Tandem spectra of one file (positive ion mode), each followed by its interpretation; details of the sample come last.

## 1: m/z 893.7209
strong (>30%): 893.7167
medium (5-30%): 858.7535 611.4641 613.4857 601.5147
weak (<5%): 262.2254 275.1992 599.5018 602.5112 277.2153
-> Best ion formula, uncertain: C55H98NaO7+. The call may need more than this one scan. tR 4354 s.
Peak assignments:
  275.1992 C18H27O2+
  277.2153 C18H29O2+
  601.5147 C37H70NaO4+
  893.7167 precursor

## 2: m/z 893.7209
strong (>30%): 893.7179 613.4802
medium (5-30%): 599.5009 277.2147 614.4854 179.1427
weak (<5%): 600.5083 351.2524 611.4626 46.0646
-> Best ion formula, uncertain: C57H97O7+. Another ion of the same compound would help confirm this. tR 4299 s.
Peak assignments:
  179.1427 C12H19O+
  277.2147 C18H29O2+
  351.2524 C21H35O4+
  599.5009 C39H67O4+
  613.4802 C39H65O5+
  893.7179 precursor

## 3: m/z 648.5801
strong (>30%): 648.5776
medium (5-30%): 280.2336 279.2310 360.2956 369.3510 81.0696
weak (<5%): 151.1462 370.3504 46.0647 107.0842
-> Small ions: 81.0696 C6H9+, 46.0647 C2H8N+. tR 4304 s.

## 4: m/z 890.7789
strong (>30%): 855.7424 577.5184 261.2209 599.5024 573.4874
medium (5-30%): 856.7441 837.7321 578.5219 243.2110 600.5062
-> Ion C55H104NO7+, likely [M+NH4]+ of C55H100O7; structure open. Class: Glycerolipids. tR 4367 s.
Peak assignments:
  243.2110 C18H27+
  261.2209 C18H29O+
  573.4874 C37H65O4+
  577.5184 C37H69O4+
  837.7321 C55H97O5+ (loss of 2 H2O + NH3)
  855.7424 C55H99O6+ (loss of H2O + NH3)

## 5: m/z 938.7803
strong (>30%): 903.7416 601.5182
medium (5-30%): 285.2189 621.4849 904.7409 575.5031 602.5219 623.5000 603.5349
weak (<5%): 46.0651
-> Best ion formula, uncertain: C59H104NO7+. tR 4331 s.
Peak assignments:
  575.5031 C37H67O4+
  601.5182 C39H69O4+
  603.5349 C39H71O4+
  621.4849 C41H65O4+
  623.5000 C41H67O4+
  903.7416 C59H99O6+ (loss of H2O + NH3)
  904.7409 C58H98NO6+ (loss of CH6O)

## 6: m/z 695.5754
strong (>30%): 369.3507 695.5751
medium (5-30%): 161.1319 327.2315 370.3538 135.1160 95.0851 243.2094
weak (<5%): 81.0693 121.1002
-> Small ions: 161.1319 C12H17+, 135.1160 C10H15+, 95.0851 C7H11+. Tentative formulas, best first: C49H75O2+ 0.43. tR 4283 s.

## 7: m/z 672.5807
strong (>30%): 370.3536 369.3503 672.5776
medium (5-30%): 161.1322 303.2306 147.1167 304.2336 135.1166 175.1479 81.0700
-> Small ions: 161.1322 C12H17+, 147.1167 C11H15+, 135.1166 C10H15+, 81.0700 C6H9+. tR 4286 s.

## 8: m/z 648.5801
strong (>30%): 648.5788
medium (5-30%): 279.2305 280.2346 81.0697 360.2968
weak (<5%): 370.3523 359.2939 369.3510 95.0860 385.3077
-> Small ions: 95.0860 C7H11+, 81.0697 C6H9+. tR 4339 s.

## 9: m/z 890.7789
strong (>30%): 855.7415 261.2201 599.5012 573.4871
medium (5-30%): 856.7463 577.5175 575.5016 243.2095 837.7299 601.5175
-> Ion C55H104NO7+, likely [M+NH4]+ of C55H100O7; structure open. Class: Glycerolipids. tR 4333 s.
Peak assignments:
  243.2095 C18H27+
  261.2201 C18H29O+
  573.4871 C37H65O4+
  575.5016 C37H67O4+
  577.5175 C37H69O4+
  601.5175 C39H69O4+
  837.7299 C55H97O5+ (loss of 2 H2O + NH3)
  855.7415 C55H99O6+ (loss of H2O + NH3)

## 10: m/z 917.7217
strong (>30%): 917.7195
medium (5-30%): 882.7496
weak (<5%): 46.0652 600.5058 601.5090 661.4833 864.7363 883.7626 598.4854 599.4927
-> Best ion formula, uncertain: C57H98NaO7+. Another ion of the same compound would help confirm this. tR 4261 s.

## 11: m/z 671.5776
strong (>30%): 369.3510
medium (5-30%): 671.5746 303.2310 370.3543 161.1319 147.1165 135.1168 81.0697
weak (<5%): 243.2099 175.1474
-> Tentatively the lipid CE 20:5 (C47H74O2, [M+H]+). tR 4282 s.
Peak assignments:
  81.0697 C6H9+
  135.1168 C10H15+
  147.1165 C11H15+
  161.1319 C12H17+
  175.1474 C13H19+
  243.2099 C18H27+
  303.2310 C20H31O2+
  369.3510 C27H45+
  671.5746 precursor

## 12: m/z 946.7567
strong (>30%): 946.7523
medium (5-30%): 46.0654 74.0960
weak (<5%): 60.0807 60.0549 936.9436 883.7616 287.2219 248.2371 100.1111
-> Small ions: 100.1111 C6H14N+, 74.0960 C4H12N+, 60.0807 C3H10N+, 46.0654 C2H8N+. tR 4388 s.

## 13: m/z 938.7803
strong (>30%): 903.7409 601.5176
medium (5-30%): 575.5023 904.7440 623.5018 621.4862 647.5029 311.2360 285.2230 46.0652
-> Best ion formula, uncertain: C59H104NO7+. tR 4293 s.
Peak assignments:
  311.2360 C22H31O+
  575.5023 C37H67O4+
  601.5176 C39H69O4+
  621.4862 C41H65O4+
  623.5018 C41H67O4+
  903.7409 C59H99O6+ (loss of H2O + NH3)

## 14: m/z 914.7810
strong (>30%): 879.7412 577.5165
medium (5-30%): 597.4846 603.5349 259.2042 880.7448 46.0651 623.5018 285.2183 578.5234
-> Best ion formula, uncertain: C57H104NO7+. tR 4382 s.
Peak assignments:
  259.2042 C18H27O+
  577.5165 C37H69O4+
  597.4846 C39H65O4+
  603.5349 C39H71O4+
  879.7412 C57H99O6+ (loss of H2O + NH3)

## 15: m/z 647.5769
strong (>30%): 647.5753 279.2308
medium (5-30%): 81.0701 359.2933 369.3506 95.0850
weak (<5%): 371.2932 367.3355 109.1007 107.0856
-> Best ion formula, uncertain: C45H75O2+. Class: Steroids and steroid derivatives. tR 4291 s.
Peak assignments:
  81.0701 C6H9+
  95.0850 C7H11+
  107.0856 C8H11+
  109.1007 C8H13+
  279.2308 C18H31O2+
  359.2933 C24H39O2+
  367.3355 C27H43+
  369.3506 C27H45+
  371.2932 C25H39O2+
  647.5753 precursor

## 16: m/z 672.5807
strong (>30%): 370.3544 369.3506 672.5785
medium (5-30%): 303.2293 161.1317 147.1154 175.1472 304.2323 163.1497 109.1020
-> Small ions: 161.1317 C12H17+. tR 4325 s.

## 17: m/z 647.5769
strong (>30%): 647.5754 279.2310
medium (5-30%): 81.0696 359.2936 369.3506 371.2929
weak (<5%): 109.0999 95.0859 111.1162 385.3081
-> Best ion formula, uncertain: C45H75O2+. Class: Steroids and steroid derivatives. tR 4325 s.
Peak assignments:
  81.0696 C6H9+
  95.0859 C7H11+
  111.1162 C8H15+
  279.2310 C18H31O2+
  359.2936 C24H39O2+
  369.3506 C27H45+
  371.2929 C25H39O2+
  385.3081 C26H41O2+
  647.5754 precursor

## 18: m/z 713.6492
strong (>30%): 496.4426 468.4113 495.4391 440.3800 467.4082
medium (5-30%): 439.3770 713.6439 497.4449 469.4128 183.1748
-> Best ion formula, uncertain: C43H86NO6+. The selected precursor is its M+1 isotope peak. tR 4395 s.

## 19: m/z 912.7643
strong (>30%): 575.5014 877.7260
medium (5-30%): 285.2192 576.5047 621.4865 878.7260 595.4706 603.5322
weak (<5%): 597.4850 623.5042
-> Best ion formula, uncertain: C57H102NO7+. tR 4262 s.
Peak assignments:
  575.5014 C37H67O4+
  595.4706 C39H63O4+
  597.4850 C39H65O4+
  603.5322 C39H71O4+
  623.5042 C41H67O4+
  877.7260 C57H97O6+ (loss of H2O + NH3)

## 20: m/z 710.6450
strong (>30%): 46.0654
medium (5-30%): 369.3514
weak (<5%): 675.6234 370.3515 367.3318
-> Small ions: 46.0654 C2H8N+. Tentative formulas, best first: C47H84NO3+ 0.78. tR 4366 s.

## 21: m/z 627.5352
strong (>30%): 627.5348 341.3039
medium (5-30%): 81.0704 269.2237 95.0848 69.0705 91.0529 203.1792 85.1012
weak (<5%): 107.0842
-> Ion C41H71O4+, likely [M+H-H2O]+ of C41H72O5; structure open. Class: Glycerolipids. tR 4314 s.
Peak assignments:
  69.0705 C5H9+
  81.0704 C6H9+
  85.1012 C6H13+
  95.0848 C7H11+
  203.1792 C15H23+
  341.3039 C21H41O3+
  627.5348 precursor

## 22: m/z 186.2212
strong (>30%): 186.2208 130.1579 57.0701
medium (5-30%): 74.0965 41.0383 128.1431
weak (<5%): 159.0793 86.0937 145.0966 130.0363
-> Best ion formula, uncertain: C12H28N+. The call may need more than this one scan. tR 4358 s.
Peak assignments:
  41.0383 C3H5+
  57.0701 C4H9+
  74.0965 C4H12N+
  128.1431 C8H18N+ (loss of C4H10)
  130.1579 C8H20N+ (loss of C4H8)
  186.2208 precursor

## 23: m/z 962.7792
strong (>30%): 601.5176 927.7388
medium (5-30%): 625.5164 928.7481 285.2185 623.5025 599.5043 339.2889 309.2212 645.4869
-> Neutral losses: H2O + NH3 to 927.7388. tR 4310 s.

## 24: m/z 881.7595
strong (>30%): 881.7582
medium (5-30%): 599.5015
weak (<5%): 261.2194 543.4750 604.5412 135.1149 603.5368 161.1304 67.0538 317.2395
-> Best ion formula, uncertain: C57H101O6+. tR 4401 s.
Peak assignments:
  67.0538 C5H7+
  543.4750 C36H63O3+
  599.5015 C39H67O4+
  604.5412 C39H72O4+•
  881.7582 precursor

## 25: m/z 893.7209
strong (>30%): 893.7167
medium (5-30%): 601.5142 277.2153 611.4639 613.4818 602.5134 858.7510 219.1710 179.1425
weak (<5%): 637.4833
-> Best ion formula, uncertain: C57H97O7+. Another ion of the same compound would help confirm this. tR 4385 s.

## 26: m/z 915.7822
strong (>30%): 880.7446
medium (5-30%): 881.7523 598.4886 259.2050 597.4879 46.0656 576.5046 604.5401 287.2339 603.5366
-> Neutral losses: H2O + NH3 to 880.7446. Small ions: 46.0656 C2H8N+. tR 4318 s.

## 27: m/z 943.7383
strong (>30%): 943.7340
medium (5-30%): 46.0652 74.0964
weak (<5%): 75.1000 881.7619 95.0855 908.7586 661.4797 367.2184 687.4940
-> Small ions: 95.0855 C7H11+, 74.0964 C4H12N+, 46.0652 C2H8N+. tR 4411 s.

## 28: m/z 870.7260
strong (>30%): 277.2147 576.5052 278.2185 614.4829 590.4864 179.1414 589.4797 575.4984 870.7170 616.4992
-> Unknown. tR 4409 s.

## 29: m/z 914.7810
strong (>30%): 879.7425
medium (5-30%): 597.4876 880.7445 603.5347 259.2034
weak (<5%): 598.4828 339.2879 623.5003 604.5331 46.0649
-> Best ion formula, uncertain: C57H104NO7+. tR 4350 s.
Peak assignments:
  597.4876 C39H65O4+
  598.4828 C38H64NO4+
  603.5347 C39H71O4+
  879.7425 C57H99O6+ (loss of H2O + NH3)

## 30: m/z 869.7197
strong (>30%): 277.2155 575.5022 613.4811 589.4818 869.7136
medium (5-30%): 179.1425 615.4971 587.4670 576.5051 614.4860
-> Best ion formula, uncertain: C55H97O7+. tR 4416 s.
Peak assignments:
  179.1425 C12H19O+
  277.2155 C18H29O2+
  575.5022 C37H67O4+
  587.4670 C37H63O5+
  589.4818 C37H65O5+
  613.4811 C39H65O5+
  615.4971 C39H67O5+
  869.7136 precursor

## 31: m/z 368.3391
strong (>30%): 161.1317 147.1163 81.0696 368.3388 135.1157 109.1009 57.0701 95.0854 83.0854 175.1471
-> Ion formula C27H43+; adduct and structure open. The selected precursor is its M+1 isotope peak. tR 4307 s.

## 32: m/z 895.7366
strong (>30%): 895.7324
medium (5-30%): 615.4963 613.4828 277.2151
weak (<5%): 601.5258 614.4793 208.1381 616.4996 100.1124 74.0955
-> Small ions: 100.1124 C6H14N+. tR 4415 s.

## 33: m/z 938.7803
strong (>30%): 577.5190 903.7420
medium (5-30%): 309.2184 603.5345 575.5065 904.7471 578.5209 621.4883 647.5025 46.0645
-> Neutral losses: H2O + NH3 to 903.7420. Small ions: 46.0645 C2H8N+. tR 4401 s.

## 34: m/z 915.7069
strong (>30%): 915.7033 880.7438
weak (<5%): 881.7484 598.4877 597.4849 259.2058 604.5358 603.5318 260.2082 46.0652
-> Best ion formula, uncertain: C57H96NaO7+. Another ion of the same compound would help confirm this. tR 4308 s.

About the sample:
Sample origin: Homo sapiens
Instrument: 6545 Q-TOF LC/MS
Study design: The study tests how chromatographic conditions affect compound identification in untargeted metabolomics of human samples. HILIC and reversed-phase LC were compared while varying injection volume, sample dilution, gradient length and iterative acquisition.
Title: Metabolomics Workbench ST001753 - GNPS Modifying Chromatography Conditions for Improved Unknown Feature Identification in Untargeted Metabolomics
Tags: GNPS
Accession: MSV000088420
